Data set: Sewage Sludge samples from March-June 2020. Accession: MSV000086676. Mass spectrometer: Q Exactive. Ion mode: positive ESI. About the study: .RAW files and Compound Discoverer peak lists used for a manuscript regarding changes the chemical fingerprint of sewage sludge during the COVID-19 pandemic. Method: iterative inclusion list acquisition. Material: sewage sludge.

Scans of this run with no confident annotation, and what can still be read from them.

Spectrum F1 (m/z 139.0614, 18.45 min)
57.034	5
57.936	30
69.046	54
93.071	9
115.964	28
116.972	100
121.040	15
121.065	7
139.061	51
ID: Unknown.

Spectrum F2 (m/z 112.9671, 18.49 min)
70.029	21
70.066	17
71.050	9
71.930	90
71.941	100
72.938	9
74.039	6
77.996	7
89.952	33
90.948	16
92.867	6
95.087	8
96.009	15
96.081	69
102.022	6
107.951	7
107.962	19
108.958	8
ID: Likely inorganic or metal-containing ion. (p = 0.80)

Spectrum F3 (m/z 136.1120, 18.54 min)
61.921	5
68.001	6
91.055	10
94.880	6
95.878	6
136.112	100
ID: The ion is C9H14N+.

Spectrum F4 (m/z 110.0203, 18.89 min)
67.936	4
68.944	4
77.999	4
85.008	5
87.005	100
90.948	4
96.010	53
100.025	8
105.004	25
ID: Likely magnesium adduct ion: MgC2H4N3O+. (p = 0.92)

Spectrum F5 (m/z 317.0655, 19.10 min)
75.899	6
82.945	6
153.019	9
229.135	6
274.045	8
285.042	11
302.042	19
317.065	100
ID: Best ion formula, uncertain: C16H13O7+. This scan alone may not settle the call.

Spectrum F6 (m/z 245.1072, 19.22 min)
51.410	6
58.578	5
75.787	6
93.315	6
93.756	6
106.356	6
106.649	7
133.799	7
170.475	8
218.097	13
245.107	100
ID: Best ion formula, uncertain: C17H13N2+. This scan alone may not settle the call.

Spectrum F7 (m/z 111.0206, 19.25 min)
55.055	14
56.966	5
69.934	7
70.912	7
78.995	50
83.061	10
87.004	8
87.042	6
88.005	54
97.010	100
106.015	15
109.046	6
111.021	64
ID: Mass differences fit CH4O to 78.995.

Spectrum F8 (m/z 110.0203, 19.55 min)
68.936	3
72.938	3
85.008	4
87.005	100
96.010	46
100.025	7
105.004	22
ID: Likely magnesium adduct ion: MgC2H4N3O+. (p = 0.92)

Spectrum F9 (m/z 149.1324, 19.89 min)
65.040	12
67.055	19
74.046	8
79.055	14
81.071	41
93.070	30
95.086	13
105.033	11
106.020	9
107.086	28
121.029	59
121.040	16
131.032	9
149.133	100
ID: The ion is C11H17+. (p = 1.00).
Peaks: 149.133 C11H17+ precursor | 107.086 C8H11+ (C3H6 lost) | 95.086 C7H11+ (C4H6 lost) | 93.070 C7H9+ (C4H8 lost) | 81.071 C6H9+ (C5H8 lost) | 79.055 C6H7+ (C5H10 lost) | 67.055 C5H7+ (C6H10 lost) | 65.040 C5H5+ (C6H12 lost)

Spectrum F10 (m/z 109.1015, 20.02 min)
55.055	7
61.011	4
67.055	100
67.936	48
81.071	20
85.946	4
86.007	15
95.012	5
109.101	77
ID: Mass differences fit C2H4 to 81.071, C3H6 to 67.055.

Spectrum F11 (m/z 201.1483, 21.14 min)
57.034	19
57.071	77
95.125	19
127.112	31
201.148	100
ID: The ion is C11H21O3+. This scan alone may not settle the call. (p = 0.98).
Peaks: 201.148 C11H21O3+ precursor | 127.112 C8H15O+ (C3H6O2 lost) | 57.071 C4H9+ | 57.034 C3H5O+

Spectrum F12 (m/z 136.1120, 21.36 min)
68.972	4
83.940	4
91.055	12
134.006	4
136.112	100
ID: The ion is C9H14N+.

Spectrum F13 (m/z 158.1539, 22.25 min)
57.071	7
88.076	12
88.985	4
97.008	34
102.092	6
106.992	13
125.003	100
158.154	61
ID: Likely formula C9H19NO ([M+H]+, ion C9H20NO+). Some main peaks are unassigned, so the spectrum may be mixed.

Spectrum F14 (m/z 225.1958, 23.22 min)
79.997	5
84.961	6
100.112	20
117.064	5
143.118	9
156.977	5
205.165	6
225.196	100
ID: [M+H]+ of C13H24N2O; best candidate, uncertain: Dicyclohexylurea, O=C(NC1CCCCC1)NC1CCCCC1. (p = 0.62).
Candidates for C13H24N2O [M+H]+, with the chance of each: Dicyclohexylurea, O=C(NC1CCCCC1)NC1CCCCC1 (0.62) | something else (0.38)
Peaks: 225.196 C13H25N2O+ precursor | 143.118 C7H15N2O+ (C6H10 lost) | 100.112 C6H14N+

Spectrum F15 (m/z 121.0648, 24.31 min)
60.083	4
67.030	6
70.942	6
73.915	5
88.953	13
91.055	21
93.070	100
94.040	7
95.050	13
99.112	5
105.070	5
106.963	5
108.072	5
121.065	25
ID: Best ion formula, uncertain: C8H9O+. Possibly formed in the source. (p = 0.79).
Peaks: 121.065 C8H9O+ precursor | 95.050 C6H7O+ (C2H2 lost) | 93.070 C7H9+ (CO lost) | 91.055 C7H7+ (CH2O lost)

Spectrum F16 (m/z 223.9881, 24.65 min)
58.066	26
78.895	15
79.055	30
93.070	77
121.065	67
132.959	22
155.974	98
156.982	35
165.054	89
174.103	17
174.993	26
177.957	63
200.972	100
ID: Likely inorganic or metal-containing ion. This scan alone may not settle the call. (p = 0.78)

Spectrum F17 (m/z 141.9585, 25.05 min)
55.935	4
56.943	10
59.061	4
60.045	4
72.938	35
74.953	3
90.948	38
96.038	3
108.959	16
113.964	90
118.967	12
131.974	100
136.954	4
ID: Likely inorganic or metal-containing ion. (p = 0.80)

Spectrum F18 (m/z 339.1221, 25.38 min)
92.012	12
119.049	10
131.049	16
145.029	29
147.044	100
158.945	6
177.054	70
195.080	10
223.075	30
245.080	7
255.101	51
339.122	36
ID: Likely Demethoxycurcumin, COc1cc(C=CC(=O)CC(=O)C=Cc2ccc(O)cc2)ccc1O (C20H18O5, [M+H]+). Likely class: Diarylheptanoids. (p = 0.72).
Candidates for C20H18O5 [M+H]+, with the chance of each: Demethoxycurcumin, COc1cc(C=CC(=O)CC(=O)C=Cc2ccc(O)cc2)ccc1O (0.72) | something else (0.28)
Peaks: 339.122 C20H19O5+ precursor | 195.080 C14H11O+ | 177.054 C10H9O3+ feruloyl acylium | 147.044 C9H7O2+ coumaroyl acylium | 145.029 C9H5O2+ | 131.049 C9H7O+ | 119.049 C8H7O+

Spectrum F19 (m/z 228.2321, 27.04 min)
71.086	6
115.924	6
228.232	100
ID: The ion is C14H30NO+. This scan alone may not settle the call.

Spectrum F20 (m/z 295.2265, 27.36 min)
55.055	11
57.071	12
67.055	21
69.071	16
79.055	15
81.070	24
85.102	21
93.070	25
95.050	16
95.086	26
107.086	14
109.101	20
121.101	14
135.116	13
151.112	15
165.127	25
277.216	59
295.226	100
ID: Likely formula C18H30O3 ([M+H]+, ion C18H31O3+). (p = 0.91).
Peaks: 295.226 C18H31O3+ precursor | 165.127 C11H17O+ | 151.112 C10H15O+ | 121.101 C9H13+ | 109.101 C8H13+ | 107.086 C8H11+ | 95.086 C7H11+ | 95.050 C6H7O+ | 93.070 C7H9+ | 85.102 C6H13+ | 81.070 C6H9+ | 79.055 C6H7+ | 69.071 C5H9+ | 67.055 C5H7+ | 57.071 C4H9+ | 55.055 C4H7+

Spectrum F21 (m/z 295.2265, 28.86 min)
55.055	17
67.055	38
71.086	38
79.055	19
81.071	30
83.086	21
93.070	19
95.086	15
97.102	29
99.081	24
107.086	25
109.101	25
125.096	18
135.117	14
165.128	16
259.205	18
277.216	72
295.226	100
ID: Small ions: 165.128 C11H17O+, 135.117 C10H15+, 125.096 C8H13O+, 109.101 C8H13+, 107.086 C8H11+, 99.081 C6H11O+, 97.102 C7H13+, 95.086 C7H11+, 93.070 C7H9+, 83.086 C6H11+, 81.071 C6H9+, 79.055 C6H7+.

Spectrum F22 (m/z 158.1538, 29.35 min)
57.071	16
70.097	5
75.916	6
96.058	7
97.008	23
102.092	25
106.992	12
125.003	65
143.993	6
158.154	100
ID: Likely formula C9H19NO ([M+H]+, ion C9H20NO+).

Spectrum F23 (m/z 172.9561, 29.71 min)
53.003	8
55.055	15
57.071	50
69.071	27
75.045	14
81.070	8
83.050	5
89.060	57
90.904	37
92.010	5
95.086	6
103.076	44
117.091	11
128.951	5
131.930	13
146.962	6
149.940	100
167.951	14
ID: Likely inorganic or metal-containing ion. This scan alone may not settle the call. (p = 0.78)

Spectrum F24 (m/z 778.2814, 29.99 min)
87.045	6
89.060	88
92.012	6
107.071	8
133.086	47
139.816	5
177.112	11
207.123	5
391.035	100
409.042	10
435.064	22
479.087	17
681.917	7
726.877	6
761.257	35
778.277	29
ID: Mass differences fit NH3 to 761.257. Small ions: 107.071 C4H11O3+, 89.060 C4H9O2+. Possible markers: 89.060 (polyethylene glycol unit).

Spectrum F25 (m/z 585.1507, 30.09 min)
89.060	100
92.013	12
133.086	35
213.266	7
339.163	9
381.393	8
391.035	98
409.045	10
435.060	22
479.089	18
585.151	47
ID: Small ions: 133.086 C6H13O3+, 89.060 C4H9O2+. Possible markers: 133.086 (polyethylene glycol unit), 89.060 (polyethylene glycol unit).
